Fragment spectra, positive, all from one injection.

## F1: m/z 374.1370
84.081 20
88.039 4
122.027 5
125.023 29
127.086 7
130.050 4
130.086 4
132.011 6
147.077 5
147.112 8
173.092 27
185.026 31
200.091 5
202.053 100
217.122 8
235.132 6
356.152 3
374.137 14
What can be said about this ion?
By mass alone: 173.092 C7H13N2O3+, 125.023 C6H5O3+, 84.081 C5H10N+. Candidate ion formulas, none certain: C15H24N3O6S+, score 0.55. The first would be C15H23N3O6S as [M+H]+. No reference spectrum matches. Eluted at 8.6 min.

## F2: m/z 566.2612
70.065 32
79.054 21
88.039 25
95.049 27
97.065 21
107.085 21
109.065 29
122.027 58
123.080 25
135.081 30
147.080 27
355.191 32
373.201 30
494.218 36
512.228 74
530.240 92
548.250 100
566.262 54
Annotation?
Mass differences fit H2O to 548.250, 2 H2O to 530.240. Tentative composition C25H44NO11S+. Another ion of the same compound would help confirm this. Eluted at 8.6 min.

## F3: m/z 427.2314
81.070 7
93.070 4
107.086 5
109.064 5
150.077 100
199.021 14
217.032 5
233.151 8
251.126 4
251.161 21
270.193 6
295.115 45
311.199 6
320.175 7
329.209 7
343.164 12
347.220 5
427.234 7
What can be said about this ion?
Tentative composition C22H35O8+. This spectrum alone may not be enough to confirm it. Some main peaks are unassigned, so the spectrum may be mixed. Eluted at 8.6 min.

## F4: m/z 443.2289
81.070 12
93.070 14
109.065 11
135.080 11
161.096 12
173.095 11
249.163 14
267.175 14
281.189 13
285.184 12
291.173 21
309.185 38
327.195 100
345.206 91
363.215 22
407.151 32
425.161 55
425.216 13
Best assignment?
By mass alone: 109.065 C7H9O+, 93.070 C7H9+, 81.070 C6H9+. Formula: undetermined. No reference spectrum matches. Eluted at 8.6 min.

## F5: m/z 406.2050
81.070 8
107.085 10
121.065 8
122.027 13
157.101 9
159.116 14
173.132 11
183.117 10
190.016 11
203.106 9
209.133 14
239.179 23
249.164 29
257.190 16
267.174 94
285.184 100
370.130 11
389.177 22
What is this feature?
Likely formula C22H31NO4S ([M+H]+, ion C22H32NO4S+). Eluted at 8.6 min.

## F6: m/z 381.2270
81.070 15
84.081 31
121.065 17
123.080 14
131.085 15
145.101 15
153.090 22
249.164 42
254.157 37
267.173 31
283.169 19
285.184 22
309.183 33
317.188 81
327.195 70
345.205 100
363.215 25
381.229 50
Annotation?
Mass differences fit 3 H2O to 327.195. By mass alone: 121.065 C8H9O+, 84.081 C5H10N+, 81.070 C6H9+. Formula: undetermined. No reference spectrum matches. Eluted at 8.6 min.

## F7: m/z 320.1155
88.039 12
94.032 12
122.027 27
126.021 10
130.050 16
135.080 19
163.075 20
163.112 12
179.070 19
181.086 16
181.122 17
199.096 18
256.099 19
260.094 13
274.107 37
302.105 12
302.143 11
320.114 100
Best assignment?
Mass differences fit H2O to 302.105, C2H4O2 to 260.094, CH2O2 + H2O to 256.099. By mass alone: 163.112 C11H15O+, 135.080 C9H11O+, 130.050 C5H8NO3+. Formula: undetermined. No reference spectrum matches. Eluted at 8.6 min.

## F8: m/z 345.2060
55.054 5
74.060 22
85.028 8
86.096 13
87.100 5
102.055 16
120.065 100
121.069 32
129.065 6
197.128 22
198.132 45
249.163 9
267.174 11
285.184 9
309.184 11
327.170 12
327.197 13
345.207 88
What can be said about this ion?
By mass alone: 120.065 C4H10NO3+, 102.055 C4H8NO2+, 74.060 C3H8NO+. Formula: undetermined. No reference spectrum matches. Eluted at 8.7 min.

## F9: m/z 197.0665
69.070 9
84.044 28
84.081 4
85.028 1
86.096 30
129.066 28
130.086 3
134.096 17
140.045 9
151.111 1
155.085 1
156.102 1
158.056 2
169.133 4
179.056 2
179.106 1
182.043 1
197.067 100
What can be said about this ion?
Likely formula C7H8N4O3 ([M+H]+, ion C7H9N4O3+). This spectrum alone may not be enough to confirm it. Eluted at 8.7 min.
Candidates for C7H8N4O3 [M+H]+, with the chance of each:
1,7-dimethyluric acid, Cn1c(=O)[nH]c2[nH]c(=O)n(C)c2c1=O 42%
1,9-dimethyluric acid, Cn1c(=O)[nH]c2c([nH]c(=O)n2C)c1=O 3%
not listed 55%

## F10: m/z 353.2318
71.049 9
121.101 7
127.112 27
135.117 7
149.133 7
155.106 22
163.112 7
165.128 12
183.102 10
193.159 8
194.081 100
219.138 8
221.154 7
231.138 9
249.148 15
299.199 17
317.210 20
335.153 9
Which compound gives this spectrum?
Likely formula C20H32O5 ([M+H]+, ion C20H33O5+). Eluted at 8.7 min.
Candidates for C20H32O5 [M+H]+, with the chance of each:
Thromboxane A2, CCCCCC(O)C=CC1OC2CC(O2)C1CC=CCCCC(=O)O 40%
not listed 60%

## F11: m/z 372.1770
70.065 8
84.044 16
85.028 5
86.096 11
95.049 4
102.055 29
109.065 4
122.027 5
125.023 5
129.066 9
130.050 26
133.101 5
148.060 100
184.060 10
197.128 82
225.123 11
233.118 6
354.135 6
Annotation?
Likely formula C16H25N3O7 ([M+H]+, ion C16H26N3O7+). Eluted at 8.7 min.
Candidates, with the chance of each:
CC(C)CC(NC(=O)C1CCC(=O)N1)C(=O)NC(CCC(=O)O)C(=O)O as [M+H]+ (in silico) 15%
Glu-Leu-Glu, CC(C)CC(NC(=O)C(N)CCC(=O)O)C(=O)NC(CCC(=O)O)C(=O)O as [M+H-H2O]+ 10%
not listed 75%

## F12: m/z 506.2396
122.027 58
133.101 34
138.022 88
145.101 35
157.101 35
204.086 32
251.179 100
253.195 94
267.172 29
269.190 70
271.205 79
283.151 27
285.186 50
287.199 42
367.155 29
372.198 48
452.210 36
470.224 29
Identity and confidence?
Mass differences fit 3 H2O to 452.210. By mass alone: 157.101 C12H13+, 145.101 C11H13+, 133.101 C10H13+. Formula: undetermined. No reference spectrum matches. Eluted at 8.7 min.

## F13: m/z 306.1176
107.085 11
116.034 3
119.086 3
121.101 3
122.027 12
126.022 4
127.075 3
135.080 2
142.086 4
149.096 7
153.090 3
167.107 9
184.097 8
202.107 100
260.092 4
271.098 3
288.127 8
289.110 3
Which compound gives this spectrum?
By mass alone: 167.107 C10H15O2+, 107.085 C8H11+. Candidate ion formulas, none certain: C12H20NO8+, score 0.63. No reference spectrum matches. Eluted at 8.7 min.

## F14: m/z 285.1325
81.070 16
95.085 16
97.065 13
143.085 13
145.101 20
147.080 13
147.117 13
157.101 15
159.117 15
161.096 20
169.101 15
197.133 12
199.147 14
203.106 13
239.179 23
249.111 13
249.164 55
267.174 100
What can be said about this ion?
Mass differences fit 2 H2O to 249.111. Ion formula C14H21O6+; adduct and structure open. Another ion of the same compound would help confirm this. Eluted at 8.7 min.

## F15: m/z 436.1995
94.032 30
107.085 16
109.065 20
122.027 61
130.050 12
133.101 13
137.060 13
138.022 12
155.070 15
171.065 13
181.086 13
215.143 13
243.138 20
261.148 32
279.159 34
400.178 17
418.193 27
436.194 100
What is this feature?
Mass differences fit 2 H2O to 400.178. By mass alone: 155.070 C8H11O3+, 109.065 C7H9O+, 107.085 C8H11+. Candidate ion formulas, none certain: C19H34NO8S+, score 0.84. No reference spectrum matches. Eluted at 8.7 min.

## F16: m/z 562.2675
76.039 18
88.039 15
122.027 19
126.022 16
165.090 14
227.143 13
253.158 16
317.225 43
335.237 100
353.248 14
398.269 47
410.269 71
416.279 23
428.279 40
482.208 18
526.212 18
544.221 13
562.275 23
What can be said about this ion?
Likely formula C26H43NO10S ([M+H]+, ion C26H44NO10S+). Eluted at 8.8 min.

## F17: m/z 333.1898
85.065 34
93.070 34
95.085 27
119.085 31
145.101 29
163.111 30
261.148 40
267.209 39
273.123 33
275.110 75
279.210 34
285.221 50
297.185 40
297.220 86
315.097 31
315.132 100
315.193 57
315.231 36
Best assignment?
By mass alone: 119.085 C9H11+, 93.070 C7H9+, 85.065 C5H9O+. Formula: undetermined. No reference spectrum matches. Eluted at 8.8 min.

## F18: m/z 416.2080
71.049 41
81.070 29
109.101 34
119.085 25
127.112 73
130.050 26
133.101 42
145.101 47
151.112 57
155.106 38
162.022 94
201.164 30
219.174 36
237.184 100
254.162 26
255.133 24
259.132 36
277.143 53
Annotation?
By mass alone: 151.112 C10H15O+, 145.101 C11H13+, 127.112 C8H15O+. Formula: undetermined. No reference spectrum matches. Eluted at 8.8 min.

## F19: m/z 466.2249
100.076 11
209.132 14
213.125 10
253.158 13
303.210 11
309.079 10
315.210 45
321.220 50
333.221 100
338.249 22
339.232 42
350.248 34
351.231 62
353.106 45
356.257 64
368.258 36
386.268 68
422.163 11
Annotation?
Mass differences fit SO3 to 386.268. Tentative composition C24H36NO6S+. Eluted at 8.8 min.

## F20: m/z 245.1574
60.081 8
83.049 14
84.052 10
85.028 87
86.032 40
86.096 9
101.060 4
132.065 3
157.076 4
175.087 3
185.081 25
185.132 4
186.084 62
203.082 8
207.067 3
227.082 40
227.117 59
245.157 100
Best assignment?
Mass differences fit C3H9N to 186.084. By mass alone: 86.096 C5H12N+, 85.028 C4H5O2+, 83.049 C5H7O+. Formula: undetermined. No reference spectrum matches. Eluted at 8.8 min.

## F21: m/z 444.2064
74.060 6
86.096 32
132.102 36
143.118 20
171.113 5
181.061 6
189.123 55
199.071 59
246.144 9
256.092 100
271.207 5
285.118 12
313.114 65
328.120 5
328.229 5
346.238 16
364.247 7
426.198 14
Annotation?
By mass alone: 143.118 C7H15N2O+, 132.102 C6H14NO2+, 86.096 C5H12N+. Formula: undetermined. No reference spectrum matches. Eluted at 8.8 min.

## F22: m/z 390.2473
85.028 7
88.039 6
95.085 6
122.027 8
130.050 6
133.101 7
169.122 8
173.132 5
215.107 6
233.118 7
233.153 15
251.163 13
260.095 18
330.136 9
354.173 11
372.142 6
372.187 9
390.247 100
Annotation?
By mass alone: 169.122 C10H17O2+, 133.101 C10H13+, 85.028 C4H5O2+. Formula: undetermined. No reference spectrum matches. Eluted at 8.8 min.

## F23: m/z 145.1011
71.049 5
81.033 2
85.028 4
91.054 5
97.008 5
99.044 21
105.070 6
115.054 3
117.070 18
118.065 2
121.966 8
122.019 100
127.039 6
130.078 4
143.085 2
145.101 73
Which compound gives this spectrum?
Mass differences fit C2H4 to 117.070. Tentative composition C11H13+. Some main peaks are unassigned, so the spectrum may be mixed. Eluted at 8.8 min.

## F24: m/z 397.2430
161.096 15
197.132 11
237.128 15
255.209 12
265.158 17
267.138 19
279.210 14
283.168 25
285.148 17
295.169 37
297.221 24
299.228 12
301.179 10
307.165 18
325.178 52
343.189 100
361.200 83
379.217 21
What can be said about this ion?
Formula: undetermined. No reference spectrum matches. Eluted at 8.8 min.

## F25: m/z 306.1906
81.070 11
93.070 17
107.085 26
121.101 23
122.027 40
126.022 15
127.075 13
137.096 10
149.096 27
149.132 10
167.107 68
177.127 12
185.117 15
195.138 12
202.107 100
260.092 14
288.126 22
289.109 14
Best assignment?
Likely formula C14H27NO6 ([M+H]+, ion C14H28NO6+). This scan alone may not settle the call. Eluted at 8.8 min.

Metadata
Organism: Homo sapiens
Material: meconium
Method: LC-MS/MS positive, data-dependent MS2 setting IE2
Title: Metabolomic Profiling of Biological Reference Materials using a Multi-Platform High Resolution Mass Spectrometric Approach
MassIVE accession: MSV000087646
